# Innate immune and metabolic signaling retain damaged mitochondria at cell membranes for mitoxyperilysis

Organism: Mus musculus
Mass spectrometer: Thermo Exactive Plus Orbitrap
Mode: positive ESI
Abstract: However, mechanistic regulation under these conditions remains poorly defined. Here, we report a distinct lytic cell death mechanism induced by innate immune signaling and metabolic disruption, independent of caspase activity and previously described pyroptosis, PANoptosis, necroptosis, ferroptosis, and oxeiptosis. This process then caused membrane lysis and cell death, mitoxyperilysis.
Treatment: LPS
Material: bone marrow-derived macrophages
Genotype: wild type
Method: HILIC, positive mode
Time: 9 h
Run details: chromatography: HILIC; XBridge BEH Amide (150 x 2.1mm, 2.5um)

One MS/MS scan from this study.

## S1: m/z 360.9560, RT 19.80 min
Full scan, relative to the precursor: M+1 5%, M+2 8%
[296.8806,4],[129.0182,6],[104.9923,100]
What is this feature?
Fragments with one fitting formula: 129.0182 C5H5O4+.
